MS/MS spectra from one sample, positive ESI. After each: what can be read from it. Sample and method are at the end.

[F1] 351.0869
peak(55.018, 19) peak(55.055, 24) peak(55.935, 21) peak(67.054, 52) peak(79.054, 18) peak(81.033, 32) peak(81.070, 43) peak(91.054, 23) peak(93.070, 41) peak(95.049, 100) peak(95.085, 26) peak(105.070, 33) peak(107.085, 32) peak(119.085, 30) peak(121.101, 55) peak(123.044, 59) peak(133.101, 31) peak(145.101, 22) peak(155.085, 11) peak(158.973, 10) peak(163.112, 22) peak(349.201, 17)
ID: Small ions: 155.085 C12H11+, 145.101 C11H13+, 133.101 C10H13+, 121.101 C9H13+, 119.085 C9H11+, 107.085 C8H11+, 105.070 C8H9+, 95.085 C7H11+, 93.070 C7H9+, 91.054 C7H7+, 81.070 C6H9+, 79.054 C6H7+, 67.054 C5H7+, 55.055 C4H7+, 55.018 C3H3O+. Candidate ion formulas, none certain: C20H15O6+ (score 0.25, explains 92%). Retention 1.4 min.

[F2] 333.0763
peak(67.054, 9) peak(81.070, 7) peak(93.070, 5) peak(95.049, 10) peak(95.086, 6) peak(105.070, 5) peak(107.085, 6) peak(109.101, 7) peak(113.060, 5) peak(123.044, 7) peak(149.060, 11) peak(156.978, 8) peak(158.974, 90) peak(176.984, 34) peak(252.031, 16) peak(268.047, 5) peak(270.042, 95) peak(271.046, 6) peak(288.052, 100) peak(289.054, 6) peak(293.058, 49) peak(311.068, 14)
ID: Best ion formula, uncertain: C20H13O5+. This spectrum alone may not be enough to confirm it. Some main peaks are unassigned, so the spectrum may be mixed. Retention 1.4 min.

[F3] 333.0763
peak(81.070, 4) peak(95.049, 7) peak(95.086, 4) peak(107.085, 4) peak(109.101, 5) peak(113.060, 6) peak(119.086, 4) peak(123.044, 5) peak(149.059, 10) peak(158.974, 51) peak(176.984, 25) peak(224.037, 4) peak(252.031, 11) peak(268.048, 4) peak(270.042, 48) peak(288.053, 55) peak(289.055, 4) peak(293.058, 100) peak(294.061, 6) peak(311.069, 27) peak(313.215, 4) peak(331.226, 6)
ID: Best ion formula, uncertain: C20H13O5+. This spectrum alone may not be enough to confirm it. Some main peaks are unassigned, so the spectrum may be mixed. Retention 1.4 min.

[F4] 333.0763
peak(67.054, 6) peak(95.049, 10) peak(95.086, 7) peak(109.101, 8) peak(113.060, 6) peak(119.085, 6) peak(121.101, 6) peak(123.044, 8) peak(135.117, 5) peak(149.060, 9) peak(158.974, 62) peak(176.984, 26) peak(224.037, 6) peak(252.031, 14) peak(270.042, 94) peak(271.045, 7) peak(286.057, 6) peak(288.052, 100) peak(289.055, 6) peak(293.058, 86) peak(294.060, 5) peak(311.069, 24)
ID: Best ion formula, uncertain: C20H13O5+. This spectrum alone may not be enough to confirm it. Some main peaks are unassigned, so the spectrum may be mixed. Retention 1.4 min.

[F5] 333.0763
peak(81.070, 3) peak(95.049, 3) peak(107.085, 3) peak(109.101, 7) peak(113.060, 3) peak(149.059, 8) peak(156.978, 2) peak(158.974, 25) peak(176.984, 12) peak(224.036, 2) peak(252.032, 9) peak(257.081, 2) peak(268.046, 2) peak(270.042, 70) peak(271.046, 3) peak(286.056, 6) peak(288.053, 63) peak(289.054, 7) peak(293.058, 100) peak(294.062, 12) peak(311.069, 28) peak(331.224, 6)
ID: Best ion formula, uncertain: C20H13O5+. This spectrum alone may not be enough to confirm it. Some main peaks are unassigned, so the spectrum may be mixed. Retention 1.4 min.

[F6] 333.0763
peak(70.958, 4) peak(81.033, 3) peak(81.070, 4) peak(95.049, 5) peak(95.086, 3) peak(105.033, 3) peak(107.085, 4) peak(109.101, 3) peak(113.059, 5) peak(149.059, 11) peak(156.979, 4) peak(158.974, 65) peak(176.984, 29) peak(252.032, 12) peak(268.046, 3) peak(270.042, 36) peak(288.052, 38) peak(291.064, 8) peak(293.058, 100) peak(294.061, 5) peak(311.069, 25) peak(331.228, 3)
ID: Best ion formula, uncertain: C20H13O5+. This spectrum alone may not be enough to confirm it. Some main peaks are unassigned, so the spectrum may be mixed. Retention 1.4 min.

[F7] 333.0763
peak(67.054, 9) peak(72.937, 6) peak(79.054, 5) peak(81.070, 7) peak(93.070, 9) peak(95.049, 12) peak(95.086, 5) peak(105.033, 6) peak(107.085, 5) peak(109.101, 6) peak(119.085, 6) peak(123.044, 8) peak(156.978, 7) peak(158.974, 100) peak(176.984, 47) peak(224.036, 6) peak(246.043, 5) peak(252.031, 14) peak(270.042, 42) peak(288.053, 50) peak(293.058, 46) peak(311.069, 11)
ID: Best ion formula, uncertain: C20H13O5+. This spectrum alone may not be enough to confirm it. Some main peaks are unassigned, so the spectrum may be mixed. Retention 1.4 min.

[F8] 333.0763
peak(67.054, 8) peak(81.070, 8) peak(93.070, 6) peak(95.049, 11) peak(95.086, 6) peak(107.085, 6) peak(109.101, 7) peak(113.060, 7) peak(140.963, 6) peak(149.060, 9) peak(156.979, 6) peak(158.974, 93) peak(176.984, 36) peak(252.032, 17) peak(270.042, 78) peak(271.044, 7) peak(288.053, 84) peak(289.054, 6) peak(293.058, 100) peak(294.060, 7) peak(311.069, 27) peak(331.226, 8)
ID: Best ion formula, uncertain: C20H13O5+. This spectrum alone may not be enough to confirm it. Some main peaks are unassigned, so the spectrum may be mixed. Retention 1.4 min.

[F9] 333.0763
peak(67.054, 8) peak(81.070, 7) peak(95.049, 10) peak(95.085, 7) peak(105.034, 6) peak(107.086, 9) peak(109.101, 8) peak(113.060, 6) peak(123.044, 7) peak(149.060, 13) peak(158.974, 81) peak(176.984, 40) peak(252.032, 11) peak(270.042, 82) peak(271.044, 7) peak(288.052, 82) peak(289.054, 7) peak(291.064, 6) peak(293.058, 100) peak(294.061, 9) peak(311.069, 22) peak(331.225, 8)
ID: Best ion formula, uncertain: C20H13O5+. This spectrum alone may not be enough to confirm it. Some main peaks are unassigned, so the spectrum may be mixed. Retention 1.4 min.

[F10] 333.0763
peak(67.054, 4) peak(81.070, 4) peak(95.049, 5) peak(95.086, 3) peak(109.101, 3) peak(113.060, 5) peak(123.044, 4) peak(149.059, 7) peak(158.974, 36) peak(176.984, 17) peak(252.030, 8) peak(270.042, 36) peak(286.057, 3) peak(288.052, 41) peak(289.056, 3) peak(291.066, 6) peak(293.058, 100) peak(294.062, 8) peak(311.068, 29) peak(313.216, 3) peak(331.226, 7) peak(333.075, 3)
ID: Best ion formula, uncertain: C20H13O5+. This spectrum alone may not be enough to confirm it. Some main peaks are unassigned, so the spectrum may be mixed. Retention 1.4 min.

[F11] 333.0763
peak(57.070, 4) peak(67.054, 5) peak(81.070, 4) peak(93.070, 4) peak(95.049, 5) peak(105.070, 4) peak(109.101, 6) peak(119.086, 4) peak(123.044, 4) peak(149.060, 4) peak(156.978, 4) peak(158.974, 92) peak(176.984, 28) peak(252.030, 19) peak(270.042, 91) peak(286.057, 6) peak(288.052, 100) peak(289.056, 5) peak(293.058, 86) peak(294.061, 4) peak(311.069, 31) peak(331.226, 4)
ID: Best ion formula, uncertain: C20H13O5+. This spectrum alone may not be enough to confirm it. Some main peaks are unassigned, so the spectrum may be mixed. Retention 1.4 min.

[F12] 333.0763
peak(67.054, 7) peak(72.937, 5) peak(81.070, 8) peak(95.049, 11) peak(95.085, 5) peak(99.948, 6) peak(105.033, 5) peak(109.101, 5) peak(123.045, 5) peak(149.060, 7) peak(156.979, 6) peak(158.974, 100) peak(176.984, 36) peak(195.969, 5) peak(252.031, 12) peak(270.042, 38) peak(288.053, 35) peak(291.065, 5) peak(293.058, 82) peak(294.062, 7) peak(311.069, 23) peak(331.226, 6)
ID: Best ion formula, uncertain: C20H13O5+. This spectrum alone may not be enough to confirm it. Some main peaks are unassigned, so the spectrum may be mixed. Retention 1.4 min.

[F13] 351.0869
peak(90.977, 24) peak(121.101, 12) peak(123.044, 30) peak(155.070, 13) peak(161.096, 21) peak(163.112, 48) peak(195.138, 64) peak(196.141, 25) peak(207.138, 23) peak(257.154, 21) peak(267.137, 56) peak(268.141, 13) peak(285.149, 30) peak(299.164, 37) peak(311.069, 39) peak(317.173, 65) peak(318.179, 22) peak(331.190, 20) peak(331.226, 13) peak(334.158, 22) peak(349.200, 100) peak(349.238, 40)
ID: Small ions: 123.044 C7H7O2+, 121.101 C9H13+. Retention 1.4 min.

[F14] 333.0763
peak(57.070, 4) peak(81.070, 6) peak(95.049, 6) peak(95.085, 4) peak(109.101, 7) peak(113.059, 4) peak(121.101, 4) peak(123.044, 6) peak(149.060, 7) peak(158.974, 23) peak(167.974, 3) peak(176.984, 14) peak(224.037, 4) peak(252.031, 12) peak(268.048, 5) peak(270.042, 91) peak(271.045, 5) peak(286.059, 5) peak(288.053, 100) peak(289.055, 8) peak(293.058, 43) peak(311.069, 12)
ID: Best ion formula, uncertain: C20H13O5+. This spectrum alone may not be enough to confirm it. Some main peaks are unassigned, so the spectrum may be mixed. Retention 1.4 min.

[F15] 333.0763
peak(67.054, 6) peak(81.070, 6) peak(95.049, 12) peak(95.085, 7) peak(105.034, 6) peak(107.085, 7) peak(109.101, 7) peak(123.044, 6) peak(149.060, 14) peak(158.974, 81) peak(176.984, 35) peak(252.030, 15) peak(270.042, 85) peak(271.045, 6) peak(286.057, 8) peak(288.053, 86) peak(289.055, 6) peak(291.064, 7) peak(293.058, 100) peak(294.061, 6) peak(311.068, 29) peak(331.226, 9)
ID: Best ion formula, uncertain: C20H13O5+. This spectrum alone may not be enough to confirm it. Some main peaks are unassigned, so the spectrum may be mixed. Retention 1.4 min.

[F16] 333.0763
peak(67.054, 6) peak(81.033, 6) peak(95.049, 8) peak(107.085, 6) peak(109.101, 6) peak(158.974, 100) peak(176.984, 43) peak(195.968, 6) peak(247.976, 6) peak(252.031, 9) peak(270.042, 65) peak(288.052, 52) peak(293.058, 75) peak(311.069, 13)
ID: Best ion formula, uncertain: C20H13O5+. This spectrum alone may not be enough to confirm it. Some main peaks are unassigned, so the spectrum may be mixed. Retention 1.4 min.

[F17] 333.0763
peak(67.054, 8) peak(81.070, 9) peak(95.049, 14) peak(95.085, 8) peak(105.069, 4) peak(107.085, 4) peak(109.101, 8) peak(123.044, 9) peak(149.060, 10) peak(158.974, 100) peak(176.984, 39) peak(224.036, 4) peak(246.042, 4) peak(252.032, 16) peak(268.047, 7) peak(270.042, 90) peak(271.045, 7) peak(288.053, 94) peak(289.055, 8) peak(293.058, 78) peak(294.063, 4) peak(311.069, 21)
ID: Best ion formula, uncertain: C20H13O5+. This spectrum alone may not be enough to confirm it. Some main peaks are unassigned, so the spectrum may be mixed. Retention 1.4 min.

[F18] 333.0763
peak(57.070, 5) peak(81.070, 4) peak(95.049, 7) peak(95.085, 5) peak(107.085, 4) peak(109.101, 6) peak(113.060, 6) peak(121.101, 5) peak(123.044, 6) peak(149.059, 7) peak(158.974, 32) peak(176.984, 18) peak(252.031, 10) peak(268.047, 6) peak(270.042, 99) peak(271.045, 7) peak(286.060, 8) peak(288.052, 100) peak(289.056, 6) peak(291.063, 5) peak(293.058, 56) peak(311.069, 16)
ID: Best ion formula, uncertain: C20H13O5+. This spectrum alone may not be enough to confirm it. Some main peaks are unassigned, so the spectrum may be mixed. Retention 1.4 min.

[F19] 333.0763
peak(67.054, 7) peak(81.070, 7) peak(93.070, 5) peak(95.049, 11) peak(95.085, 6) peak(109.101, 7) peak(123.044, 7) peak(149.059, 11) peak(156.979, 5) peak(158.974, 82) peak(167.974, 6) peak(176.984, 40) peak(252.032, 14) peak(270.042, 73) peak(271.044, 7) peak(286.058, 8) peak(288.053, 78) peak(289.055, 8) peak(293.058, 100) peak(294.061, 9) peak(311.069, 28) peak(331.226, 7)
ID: Best ion formula, uncertain: C20H13O5+. This spectrum alone may not be enough to confirm it. Some main peaks are unassigned, so the spectrum may be mixed. Retention 1.4 min.

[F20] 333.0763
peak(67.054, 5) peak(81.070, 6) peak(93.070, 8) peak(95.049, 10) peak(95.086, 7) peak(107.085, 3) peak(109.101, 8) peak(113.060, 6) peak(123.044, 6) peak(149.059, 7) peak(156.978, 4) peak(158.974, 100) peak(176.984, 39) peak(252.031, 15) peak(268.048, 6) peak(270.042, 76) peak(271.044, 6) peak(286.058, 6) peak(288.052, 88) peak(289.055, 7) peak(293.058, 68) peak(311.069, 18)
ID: Best ion formula, uncertain: C20H13O5+. This spectrum alone may not be enough to confirm it. Some main peaks are unassigned, so the spectrum may be mixed. Retention 1.4 min.

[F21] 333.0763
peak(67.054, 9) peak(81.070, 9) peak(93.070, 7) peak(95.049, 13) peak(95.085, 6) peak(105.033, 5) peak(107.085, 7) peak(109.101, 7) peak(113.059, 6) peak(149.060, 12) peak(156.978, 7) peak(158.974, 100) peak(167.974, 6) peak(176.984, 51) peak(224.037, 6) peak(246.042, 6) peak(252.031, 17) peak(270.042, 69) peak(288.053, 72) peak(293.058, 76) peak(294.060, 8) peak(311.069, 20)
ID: Best ion formula, uncertain: C20H13O5+. This spectrum alone may not be enough to confirm it. Some main peaks are unassigned, so the spectrum may be mixed. Retention 1.4 min.

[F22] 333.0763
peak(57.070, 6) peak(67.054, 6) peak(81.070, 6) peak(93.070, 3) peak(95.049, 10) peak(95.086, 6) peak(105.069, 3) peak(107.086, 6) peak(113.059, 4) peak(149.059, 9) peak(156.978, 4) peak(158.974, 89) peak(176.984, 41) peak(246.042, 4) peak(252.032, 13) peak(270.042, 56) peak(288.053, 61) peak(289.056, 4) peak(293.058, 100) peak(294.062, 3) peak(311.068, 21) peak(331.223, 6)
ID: Best ion formula, uncertain: C20H13O5+. This spectrum alone may not be enough to confirm it. Some main peaks are unassigned, so the spectrum may be mixed. Retention 1.4 min.

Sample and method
Study organism: Alternaria
MS platform: Q Exactive
Preparation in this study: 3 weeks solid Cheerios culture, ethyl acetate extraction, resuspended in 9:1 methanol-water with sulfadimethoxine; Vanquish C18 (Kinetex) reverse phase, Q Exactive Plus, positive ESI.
Sample metadata: method: C18 reverse phase, positive ESI, Q Exactive; extract: ethyl acetate
Data set: Chemical and Genetic Fungal Diversity
Keywords: LCMS, ALTERNARIA
Repository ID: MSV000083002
